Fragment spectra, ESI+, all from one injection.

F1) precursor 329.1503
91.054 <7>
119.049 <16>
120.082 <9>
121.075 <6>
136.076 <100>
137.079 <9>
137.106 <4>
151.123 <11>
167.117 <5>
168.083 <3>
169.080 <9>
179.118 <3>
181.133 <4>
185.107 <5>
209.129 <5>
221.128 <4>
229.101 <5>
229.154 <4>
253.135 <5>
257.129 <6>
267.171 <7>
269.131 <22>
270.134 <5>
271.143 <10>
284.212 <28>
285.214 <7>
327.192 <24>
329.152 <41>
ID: Tentatively Tyr-Phe, NC(Cc1ccc(O)cc1)C(=O)NC(Cc1ccccc1)C(=O)O or a related isomer (C18H20N2O4, [M+H]+). Estimated probability 0.53. Elutes at 3.1 min.
Ranked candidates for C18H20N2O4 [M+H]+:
  Tyr-Phe, NC(Cc1ccc(O)cc1)C(=O)NC(Cc1ccccc1)C(=O)O 20%
  other 80%
Annotated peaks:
  m/z 91.054 C7H7+
  m/z 119.049 C8H7O+
  m/z 120.082 C8H10N+
  m/z 121.075 C7H9N2+
  m/z 136.076 C8H10NO+
  m/z 151.123 C9H15N2+
  m/z 167.117 C9H15N2O+
  m/z 181.133 C10H17N2O+
  m/z 185.107 C12H13N2+
  m/z 209.129 C11H17N2O2+
  m/z 221.128 C12H17N2O2+
  m/z 253.135 C16H17N2O+ (C2H4O3 lost)
  m/z 257.129 C15H17N2O2+ (C3H4O2 lost)
  m/z 271.143 C16H19N2O2+ (C2H2O2 lost)
  m/z 329.152 C18H21N2O4+ precursor

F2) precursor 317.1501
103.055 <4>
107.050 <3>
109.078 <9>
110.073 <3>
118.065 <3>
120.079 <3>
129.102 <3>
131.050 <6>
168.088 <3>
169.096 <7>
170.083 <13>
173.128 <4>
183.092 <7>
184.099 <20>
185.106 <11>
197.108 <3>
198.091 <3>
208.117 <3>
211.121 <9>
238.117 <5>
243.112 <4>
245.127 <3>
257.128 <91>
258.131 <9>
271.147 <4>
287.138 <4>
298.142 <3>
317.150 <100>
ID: Best ion formula, uncertain: C17H21N2O4+. Estimated probability 0.55. Elutes at 2.8 min.
Annotated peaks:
  m/z 103.055 C8H7+
  m/z 131.050 C9H7O+
  m/z 169.096 C8H13N2O2+
  m/z 183.092 C12H11N2+
  m/z 185.106 C12H13N2+
  m/z 211.121 C14H15N2+
  m/z 243.112 C14H15N2O2+ (C3H6O2 lost)
  m/z 257.128 C15H17N2O2+ (C2H4O2 lost)
  m/z 287.138 C16H19N2O3+ (CH2O lost)
  m/z 317.150 C17H21N2O4+ precursor

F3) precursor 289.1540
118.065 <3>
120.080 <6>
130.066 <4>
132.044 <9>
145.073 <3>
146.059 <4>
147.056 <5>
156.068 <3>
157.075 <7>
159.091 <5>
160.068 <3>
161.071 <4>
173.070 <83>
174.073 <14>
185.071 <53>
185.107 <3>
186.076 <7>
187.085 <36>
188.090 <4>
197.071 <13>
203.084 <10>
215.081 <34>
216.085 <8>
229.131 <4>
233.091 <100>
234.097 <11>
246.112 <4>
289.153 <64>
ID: Best ion formula, uncertain: C16H21N2O3+. Estimated probability 0.53. Elutes at 2.9 min.
Annotated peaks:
  m/z 120.080 C8H10N+
  m/z 132.044 C8H6NO+
  m/z 146.059 C9H8NO+
  m/z 147.056 C8H7N2O+
  m/z 157.075 C10H9N2+
  m/z 159.091 C10H11N2+
  m/z 161.071 C9H9N2O+
  m/z 173.070 C10H9N2O+
  m/z 185.071 C11H9N2O+
  m/z 187.085 C11H11N2O+
  m/z 215.081 C12H11N2O2+ (C4H10O lost)
  m/z 233.091 C12H13N2O3+ (C4H8 lost)
  m/z 289.153 C16H21N2O3+ precursor

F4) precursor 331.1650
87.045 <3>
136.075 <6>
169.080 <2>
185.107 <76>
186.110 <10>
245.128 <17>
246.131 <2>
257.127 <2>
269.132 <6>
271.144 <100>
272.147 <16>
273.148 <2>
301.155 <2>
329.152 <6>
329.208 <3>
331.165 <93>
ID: Ion C18H23N2O4+, likely [M+H]+ of C18H22N2O4; structure open. A better scan would help confirm this. Estimated probability 0.81. Elutes at 3.1 min.
Ranked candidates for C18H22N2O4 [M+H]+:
  NC(Cc1ccc(O)cc1)C(=O)NC(Cc1ccccc1)C(O)O 32%
  other 68%
Annotated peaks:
  m/z 136.075 C8H10NO+
  m/z 185.107 C12H13N2+
  m/z 245.128 C14H17N2O2+ (C4H6O2 lost)
  m/z 271.144 C16H19N2O2+ (C2H4O2 lost)
  m/z 331.165 C18H23N2O4+ precursor

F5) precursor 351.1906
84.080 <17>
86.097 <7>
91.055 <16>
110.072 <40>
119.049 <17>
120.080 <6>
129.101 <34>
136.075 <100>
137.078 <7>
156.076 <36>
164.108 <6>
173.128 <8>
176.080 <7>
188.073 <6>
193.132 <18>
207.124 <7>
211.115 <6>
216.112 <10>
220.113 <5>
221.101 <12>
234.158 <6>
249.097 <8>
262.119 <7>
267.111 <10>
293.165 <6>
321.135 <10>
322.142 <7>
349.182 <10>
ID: Best ion formula, uncertain: C18H27N2O5+. Estimated probability 0.67. Elutes at 3.1 min.
Annotated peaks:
  m/z 84.080 C5H10N+
  m/z 86.097 C5H12N+
  m/z 91.055 C7H7+
  m/z 119.049 C8H7O+
  m/z 120.080 C8H10N+
  m/z 129.101 C6H13N2O+
  m/z 136.075 C8H10NO+
  m/z 164.108 C10H14NO+
  m/z 173.128 C8H17N2O2+
  m/z 193.132 C11H17N2O+
  m/z 207.124 C9H19O5+
  m/z 220.113 C16H14N+
  m/z 267.111 C16H15N2O2+ (C2H12O3 lost)

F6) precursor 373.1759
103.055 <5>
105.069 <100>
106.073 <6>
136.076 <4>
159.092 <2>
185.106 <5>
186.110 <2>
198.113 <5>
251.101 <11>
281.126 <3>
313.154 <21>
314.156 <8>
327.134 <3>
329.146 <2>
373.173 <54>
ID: Ion C20H25N2O5+, likely [M+H]+ of C20H24N2O5; structure open. Estimated probability 0.73. Elutes at 2.7 min.
Annotated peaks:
  m/z 103.055 C8H7+
  m/z 105.069 C8H9+
  m/z 185.106 C12H13N2+
  m/z 198.113 C10H16NO3+
  m/z 251.101 C12H15N2O4+
  m/z 313.154 C18H21N2O3+ (C2H4O2 lost)
  m/z 373.173 C20H25N2O5+ precursor

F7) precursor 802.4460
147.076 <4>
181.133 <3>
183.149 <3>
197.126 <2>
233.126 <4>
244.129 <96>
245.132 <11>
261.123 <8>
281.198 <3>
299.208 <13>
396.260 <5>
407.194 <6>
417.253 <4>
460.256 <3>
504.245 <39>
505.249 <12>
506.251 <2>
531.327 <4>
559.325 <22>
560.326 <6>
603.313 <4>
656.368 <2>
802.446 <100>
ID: Tentatively CC(NC(=O)C(N)CCCCN)C(=O)NC(C(=O)N1CCCC1C(=O)NC(Cc1ccc(O)cc1)C(=O)N1CCCC1C(=O)NC(CCC(N)=O)C(=O)O)C(C)C or a related isomer (C38H59N9O10, [M+H]+). Estimated probability 0.52. Elutes at 3.0 min.
Ranked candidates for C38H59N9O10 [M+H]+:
  CC(NC(=O)C(N)CCCCN)C(=O)NC(C(=O)N1CCCC1C(=O)NC(Cc1ccc(O)cc1)C(=O)N1CCCC1C(=O)NC(CCC(N)=O)C(=O)O)C(C)C 52%
  CC(N)C(=O)NC(CCCCN)C(=O)NC(C(=O)N1CCCC1C(=O)NC(Cc1ccc(O)cc1)C(=O)N1CCCC1C(=O)NC(CCC(N)=O)C(=O)O)C(C)C (in silico) 4%
  other 44%
Annotated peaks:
  m/z 147.076 C5H11N2O3+
  m/z 802.446 C38H60N9O10+ precursor

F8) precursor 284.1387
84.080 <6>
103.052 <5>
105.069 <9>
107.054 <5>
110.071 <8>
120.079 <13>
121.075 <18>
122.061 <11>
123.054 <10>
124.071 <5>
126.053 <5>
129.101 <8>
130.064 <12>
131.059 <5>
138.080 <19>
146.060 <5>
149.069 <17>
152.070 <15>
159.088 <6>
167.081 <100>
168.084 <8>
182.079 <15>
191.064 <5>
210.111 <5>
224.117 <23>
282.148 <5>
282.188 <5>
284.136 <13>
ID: Best ion formula, uncertain: C16H18N3O2+. Estimated probability 0.84. Elutes at 2.8 min.
Annotated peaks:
  m/z 84.080 C5H10N+
  m/z 103.052 C8H7+
  m/z 105.069 C8H9+
  m/z 110.071 C5H8N3+
  m/z 120.079 C8H10N+
  m/z 121.075 C7H9N2+
  m/z 122.061 C7H8NO+
  m/z 123.054 C6H7N2O+
  m/z 126.053 C6H8NO2+
  m/z 129.101 C6H13N2O+
  m/z 130.064 C9H8N+
  m/z 131.059 C8H7N2+
  m/z 146.060 C9H8NO+
  m/z 149.069 C8H9N2O+
  m/z 152.070 C8H10NO2+
  m/z 167.081 C8H11N2O2+
  m/z 224.117 C14H14N3+ (C2H4O2 lost)
  m/z 284.136 C16H18N3O2+ precursor

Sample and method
Source given for the study: food metagenome
MS platform: maXis
Material: White_potato_from_fresh_mashed_made_with_milk
Method: C18 RP-UHPLC, positive mode LC-MS/MS, Bruker maXis Impact
Food description: potato puree
Extract: ethanol
Study: GFOP - Food - Plate22 grain complex
Repository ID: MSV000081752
